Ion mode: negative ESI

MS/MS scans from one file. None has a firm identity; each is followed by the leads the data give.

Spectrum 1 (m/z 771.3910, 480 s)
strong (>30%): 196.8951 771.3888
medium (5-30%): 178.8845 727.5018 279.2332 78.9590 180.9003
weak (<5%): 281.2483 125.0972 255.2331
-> Tentative composition C35H64O16P-. Another ion of the same compound would help confirm this. Some main peaks are unassigned, so the spectrum may be mixed.

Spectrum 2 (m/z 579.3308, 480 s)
strong (>30%): 579.3295 [C28H52O10P- precursor] 78.9589 [O3P-]
medium (5-30%): 255.2333 [C16H31O2-] 152.9961 [C3H6O5P-] 187.0978 [C9H15O4-]
-> Likely the lipid PA 25:1;O2 (C28H53O10P, [M-H]-).

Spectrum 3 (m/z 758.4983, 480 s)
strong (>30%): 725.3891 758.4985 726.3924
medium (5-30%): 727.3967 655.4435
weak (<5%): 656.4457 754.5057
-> Composition C40H73NO10P-; not identified further. A better scan would help confirm this. Some main peaks are unassigned, so the spectrum may be mixed.

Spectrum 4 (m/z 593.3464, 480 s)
strong (>30%): 78.9591 [O3P-] 593.3467 [C29H54O10P- precursor]
medium (5-30%): 269.2489 [C17H33O2-] 152.9959 [C3H6O5P-]
-> Tentatively the lipid PA 26:1;O2 (C29H55O10P, [M-H]-).

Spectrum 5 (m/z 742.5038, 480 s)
strong (>30%): 742.5048 [C40H73NO9P- precursor] 279.2333 [C18H31O2-] 255.2333 [C16H31O2-]
medium (5-30%): 281.2484 [C18H33O2-]
weak (<5%): 78.9591 [O3P-] 152.9961 [C3H6O5P-] 480.2728 168.0070 391.2267
-> C40H73NO9P-; most likely C40H74NO9P as [M-H]-. No structure assigned.
Possible structures for C40H74NO9P [M-H]- (probability): CCCCCC=CCC=CCCCCCCCC(=O)OC(COC(=O)CCCCCCCCCCCCCCC)COP(=O)(O)OCCNC=O (in silico) 16%; something else 84%

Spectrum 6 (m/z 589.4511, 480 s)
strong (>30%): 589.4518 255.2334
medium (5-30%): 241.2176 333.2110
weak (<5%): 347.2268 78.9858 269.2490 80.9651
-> Tentative formulas, best first: C33H65O6S- (100% of fragment height).

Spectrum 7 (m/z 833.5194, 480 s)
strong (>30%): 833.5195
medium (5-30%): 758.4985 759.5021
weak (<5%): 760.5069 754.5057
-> Composition C43H78O13P-; not identified further. A better scan would help confirm this.

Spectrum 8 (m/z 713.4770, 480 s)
strong (>30%): 713.4807 [C39H70O9P- precursor] 279.2332 [C18H31O2-]
medium (5-30%): 255.2333 [C16H31O2-] 677.3958
weak (<5%): 641.4203 [C35H62O8P- loss of C4H8O] 138.9802
-> C39H70O9P-; most likely C39H71O9P as [M-H]-. No structure assigned.
